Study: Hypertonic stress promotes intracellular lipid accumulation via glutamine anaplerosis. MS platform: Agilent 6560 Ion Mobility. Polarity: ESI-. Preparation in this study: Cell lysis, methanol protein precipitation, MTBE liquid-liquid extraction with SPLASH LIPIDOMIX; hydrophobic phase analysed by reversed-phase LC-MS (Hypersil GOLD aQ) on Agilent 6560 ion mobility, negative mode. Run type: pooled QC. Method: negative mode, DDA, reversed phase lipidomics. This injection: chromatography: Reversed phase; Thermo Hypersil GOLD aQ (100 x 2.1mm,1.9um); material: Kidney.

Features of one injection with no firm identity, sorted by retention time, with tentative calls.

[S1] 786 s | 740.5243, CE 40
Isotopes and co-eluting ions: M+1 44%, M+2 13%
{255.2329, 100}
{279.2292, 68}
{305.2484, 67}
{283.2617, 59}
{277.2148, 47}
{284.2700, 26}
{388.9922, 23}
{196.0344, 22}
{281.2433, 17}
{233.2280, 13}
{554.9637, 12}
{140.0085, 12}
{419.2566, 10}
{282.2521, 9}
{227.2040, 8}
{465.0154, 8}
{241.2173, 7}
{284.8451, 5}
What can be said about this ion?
Best ion formula, uncertain: C41H75NO8P-. This ion alone may not settle the call.

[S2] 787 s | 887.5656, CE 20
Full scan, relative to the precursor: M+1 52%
{887.5667, 100} [C47H84O13P- precursor]
{305.2494, 5}
{241.0119, 3} [C6H10O8P-]
{581.3092, 2} [C27H50O11P-]
{419.2543, 2} [C21H40O6P-]
{222.9998, 1} [C6H8O7P-]
{283.2665, 1}
{315.0500, 1} [C16H11O7-]
{279.2275, 1}
{603.3046, 1}
{599.3061, 1}
{876.7627, 1}
Which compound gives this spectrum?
Composition C47H84O13P-; not identified further. Likely class: Glycerophospholipids.

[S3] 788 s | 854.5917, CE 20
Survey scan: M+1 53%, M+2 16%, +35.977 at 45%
{794.5704, 100} [C45H81NO8P- (loss of C2H4O2)]
{305.2484, 16} [C20H33O2-]
{281.2472, 15} [C18H33O2-]
{854.5890, 13} [C47H85NO10P- precursor]
{306.2517, 10}
{795.5756, 10}
{168.0385, 6}
{530.3208, 6}
{377.3219, 5}
{277.2153, 4}
{331.2620, 3}
{336.0060, 3}
{837.0728, 3}
{835.0568, 3}
{506.3204, 2}
{426.9796, 2}
{224.0729, 2}
{794.3352, 2}
Annotation?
Likely formula C46H84NO8P ([M+HCOO]-, ion C47H85NO10P-). Likely class: Glycerophospholipids.

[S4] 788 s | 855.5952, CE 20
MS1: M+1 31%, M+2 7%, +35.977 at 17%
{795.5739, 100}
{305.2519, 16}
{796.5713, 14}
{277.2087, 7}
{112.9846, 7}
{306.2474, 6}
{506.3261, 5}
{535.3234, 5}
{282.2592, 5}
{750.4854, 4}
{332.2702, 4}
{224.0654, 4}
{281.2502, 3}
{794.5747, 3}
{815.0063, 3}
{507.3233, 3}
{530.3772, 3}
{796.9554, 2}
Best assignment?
Likely the lipid PC 38:4 (C46H84NO8P, [M+HCOO]-). The selected precursor is its M+1 isotope peak.

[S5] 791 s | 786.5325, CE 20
{699.4959, 100} [C39H72O8P- (loss of C3H5NO2)]
{279.2319, 46} [C18H31O2-]
{786.5271, 46} [C42H77NO10P- precursor]
{726.5388, 44}
{419.2588, 30} [C28H35O3-]
{700.4954, 25}
{417.2396, 22} [C21H38O6P-]
{253.2122, 17}
{281.2438, 11}
{437.2627, 7}
{727.5461, 7}
{435.2479, 6}
{415.2272, 5} [C28H31O3-]
{283.2655, 5}
{730.2642, 5}
{491.3364, 5} [C29H47O6-]
{726.9824, 4}
{598.0456, 4}
Identity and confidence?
Likely formula C42H78NO10P ([M-H]-, ion C42H77NO10P-). Likely class: Glycerophospholipids. This scan alone may not settle the call.

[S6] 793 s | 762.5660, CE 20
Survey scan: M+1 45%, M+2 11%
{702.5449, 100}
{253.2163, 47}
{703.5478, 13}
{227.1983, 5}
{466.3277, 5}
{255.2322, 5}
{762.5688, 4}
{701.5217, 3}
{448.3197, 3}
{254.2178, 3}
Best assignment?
Composition C41H81NO9P-; not identified further.

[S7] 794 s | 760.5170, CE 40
{253.2171, 100} [C16H29O2-]
{283.2629, 63} [C18H35O2-]
{152.9963, 37} [C3H6O5P-]
{255.2330, 18} [C16H31O2-]
{464.3070, 5}
{171.0070, 4}
{446.3049, 3}
{153.9947, 3}
{281.2488, 3}
{284.2592, 3}
{253.7414, 3}
{469.0025, 3}
{715.6927, 3}
{466.3233, 2}
{239.2393, 2}
Identity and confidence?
Likely formula C40H76NO10P ([M-H]-, ion C40H75NO10P-). Likely class: Glycerophospholipids.

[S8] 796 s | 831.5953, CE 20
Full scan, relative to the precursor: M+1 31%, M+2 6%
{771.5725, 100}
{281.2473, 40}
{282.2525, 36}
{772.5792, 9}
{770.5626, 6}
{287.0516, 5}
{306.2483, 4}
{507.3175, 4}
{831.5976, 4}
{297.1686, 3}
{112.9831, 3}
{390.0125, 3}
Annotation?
Composition C45H85NO10P-; not identified further. The selected precursor is its M+1 isotope peak.

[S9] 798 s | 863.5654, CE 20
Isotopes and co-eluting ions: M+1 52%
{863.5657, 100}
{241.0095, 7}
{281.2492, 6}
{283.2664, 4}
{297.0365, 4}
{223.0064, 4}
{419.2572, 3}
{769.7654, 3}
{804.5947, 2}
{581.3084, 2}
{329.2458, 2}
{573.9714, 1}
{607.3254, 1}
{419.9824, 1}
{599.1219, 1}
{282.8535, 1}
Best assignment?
Best ion formula, uncertain: C45H84O13P-. The call may need more than this one scan.

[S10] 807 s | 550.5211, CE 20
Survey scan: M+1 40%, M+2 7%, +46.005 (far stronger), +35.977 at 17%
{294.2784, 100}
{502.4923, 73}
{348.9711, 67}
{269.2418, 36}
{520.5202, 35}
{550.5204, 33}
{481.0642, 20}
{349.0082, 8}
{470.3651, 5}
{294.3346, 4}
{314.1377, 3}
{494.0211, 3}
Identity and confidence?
A weak lead: Cer 35:1;O2, C35H69NO3, [M-H]-. Some main peaks are unassigned, so the spectrum may be mixed.

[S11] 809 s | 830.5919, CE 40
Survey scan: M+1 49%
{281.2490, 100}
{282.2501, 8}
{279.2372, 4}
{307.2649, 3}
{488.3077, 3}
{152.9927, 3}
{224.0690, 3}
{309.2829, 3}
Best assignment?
Likely formula C44H84NO8P ([M+HCOO]-, ion C45H85NO10P-).

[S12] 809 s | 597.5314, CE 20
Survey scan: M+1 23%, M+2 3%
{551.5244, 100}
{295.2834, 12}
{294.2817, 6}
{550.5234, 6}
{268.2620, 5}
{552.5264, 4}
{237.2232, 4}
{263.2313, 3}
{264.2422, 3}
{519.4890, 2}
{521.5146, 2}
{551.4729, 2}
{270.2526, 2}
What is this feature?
Reads as inorganic or metal-containing ion.

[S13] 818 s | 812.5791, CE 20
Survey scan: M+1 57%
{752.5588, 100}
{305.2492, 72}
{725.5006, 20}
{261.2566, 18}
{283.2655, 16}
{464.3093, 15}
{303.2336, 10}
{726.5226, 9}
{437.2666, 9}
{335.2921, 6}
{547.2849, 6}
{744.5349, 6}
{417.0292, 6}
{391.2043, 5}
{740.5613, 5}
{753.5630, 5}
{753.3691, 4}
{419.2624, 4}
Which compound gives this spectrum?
Likely formula C44H82NO7P ([M+HCOO]-, ion C45H83NO9P-).

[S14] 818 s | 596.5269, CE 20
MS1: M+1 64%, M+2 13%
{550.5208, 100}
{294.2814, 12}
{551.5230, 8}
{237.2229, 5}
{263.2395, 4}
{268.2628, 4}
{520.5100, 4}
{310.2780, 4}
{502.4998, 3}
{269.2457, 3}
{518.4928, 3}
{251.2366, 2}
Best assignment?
Composition C36H70NO5-; not identified further.

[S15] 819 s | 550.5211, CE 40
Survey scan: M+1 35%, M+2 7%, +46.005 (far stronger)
{251.2381, 100} [C17H31O-]
{337.9772, 58}
Which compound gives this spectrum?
Likely the lipid Cer 35:1;O2 (C35H69NO3, [M-H]-). This scan alone may not settle the call.

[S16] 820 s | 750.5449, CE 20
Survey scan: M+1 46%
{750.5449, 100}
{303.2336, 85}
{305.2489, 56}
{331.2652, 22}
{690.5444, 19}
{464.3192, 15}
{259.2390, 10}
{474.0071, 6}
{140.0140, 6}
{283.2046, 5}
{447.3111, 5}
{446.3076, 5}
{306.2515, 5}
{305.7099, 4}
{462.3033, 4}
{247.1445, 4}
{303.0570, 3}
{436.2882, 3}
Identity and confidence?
Composition C43H77NO7P-; not identified further.

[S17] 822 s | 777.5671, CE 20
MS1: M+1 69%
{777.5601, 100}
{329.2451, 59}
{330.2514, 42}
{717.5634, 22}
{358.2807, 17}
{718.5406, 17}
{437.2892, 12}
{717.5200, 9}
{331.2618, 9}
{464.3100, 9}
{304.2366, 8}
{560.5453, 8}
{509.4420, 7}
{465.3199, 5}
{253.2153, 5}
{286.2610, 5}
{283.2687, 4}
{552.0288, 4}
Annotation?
Best ion formula, uncertain: C42H82O10P-.

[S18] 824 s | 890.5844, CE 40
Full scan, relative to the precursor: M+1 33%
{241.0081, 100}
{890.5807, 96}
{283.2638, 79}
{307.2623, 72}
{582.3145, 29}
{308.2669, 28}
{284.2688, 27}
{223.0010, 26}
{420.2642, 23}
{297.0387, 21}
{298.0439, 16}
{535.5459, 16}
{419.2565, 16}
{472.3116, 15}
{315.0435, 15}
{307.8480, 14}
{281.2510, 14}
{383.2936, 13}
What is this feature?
Composition C47H86O13P-; not identified further. Likely class: Glycerophospholipids. The selected precursor is its M+1 isotope peak.

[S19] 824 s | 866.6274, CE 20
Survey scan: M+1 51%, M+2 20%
{806.6057, 100} [C47H85NO7P- (loss of C2H4O2)]
{492.3428, 14} [C25H51NO6P-]
{331.2654, 11}
{807.5952, 8}
{327.2306, 7} [C15H36O5P-]
{805.5853, 5}
{848.7599, 5}
{866.6195, 4} [C49H89NO9P- precursor]
{203.1434, 3}
{494.3476, 3}
Best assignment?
A weak lead: PE O-42:5, C47H86NO7P, [M+CH3COO]-.

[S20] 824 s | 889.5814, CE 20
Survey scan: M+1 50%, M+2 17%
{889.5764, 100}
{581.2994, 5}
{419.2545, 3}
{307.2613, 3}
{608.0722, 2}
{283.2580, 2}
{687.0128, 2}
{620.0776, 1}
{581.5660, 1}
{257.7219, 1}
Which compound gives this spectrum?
Composition C47H86O13P-; not identified further.

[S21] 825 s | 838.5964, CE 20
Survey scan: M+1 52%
{778.5745, 100} [C45H81NO7P- (loss of C2H4O2)]
{303.2322, 56} [C20H31O2-]
{259.2455, 16}
{779.5793, 11}
{305.2530, 10}
{152.9982, 9}
{492.3458, 8} [C25H51NO6P-]
{751.5334, 8}
{127.0750, 8}
{290.0686, 7}
{287.1194, 6}
{722.7419, 6}
{838.6084, 5}
{500.9595, 5}
{437.2587, 4}
{561.9913, 3}
{779.5271, 3}
{417.2368, 3}
Identity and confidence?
A weak lead: PE O-40:5, C45H82NO7P, [M+CH3COO]-.

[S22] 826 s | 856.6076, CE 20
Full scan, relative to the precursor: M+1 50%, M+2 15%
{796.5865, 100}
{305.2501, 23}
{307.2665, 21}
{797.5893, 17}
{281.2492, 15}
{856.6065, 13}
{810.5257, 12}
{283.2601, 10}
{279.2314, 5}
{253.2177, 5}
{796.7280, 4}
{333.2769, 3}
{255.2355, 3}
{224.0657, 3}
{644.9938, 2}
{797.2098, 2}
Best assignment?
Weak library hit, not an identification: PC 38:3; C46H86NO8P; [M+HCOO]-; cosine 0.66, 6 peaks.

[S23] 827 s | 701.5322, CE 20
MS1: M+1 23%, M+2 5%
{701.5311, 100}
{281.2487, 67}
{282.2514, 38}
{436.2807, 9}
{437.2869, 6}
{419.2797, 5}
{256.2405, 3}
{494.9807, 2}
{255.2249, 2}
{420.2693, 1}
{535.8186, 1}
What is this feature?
[M-H]- of PE O-34:2, C39H76NO7P. The selected precursor is its M+1 isotope peak.

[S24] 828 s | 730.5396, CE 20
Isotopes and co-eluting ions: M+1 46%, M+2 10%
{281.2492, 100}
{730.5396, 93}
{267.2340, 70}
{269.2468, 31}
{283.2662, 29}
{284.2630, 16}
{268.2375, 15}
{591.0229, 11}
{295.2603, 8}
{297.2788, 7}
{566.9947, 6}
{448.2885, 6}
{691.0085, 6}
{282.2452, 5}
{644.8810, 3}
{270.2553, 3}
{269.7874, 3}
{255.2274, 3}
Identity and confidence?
Best ion formula, uncertain: C40H77NO8P-. The call may need more than this one scan.

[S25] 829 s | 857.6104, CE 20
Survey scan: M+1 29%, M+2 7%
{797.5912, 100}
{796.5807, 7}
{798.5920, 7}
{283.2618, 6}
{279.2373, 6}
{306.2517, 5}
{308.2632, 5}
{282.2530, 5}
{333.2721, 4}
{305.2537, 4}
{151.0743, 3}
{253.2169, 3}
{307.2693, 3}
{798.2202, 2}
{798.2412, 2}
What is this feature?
[M+HCOO]- of PC 38:3, C46H86NO8P. The selected precursor is its M+1 isotope peak.
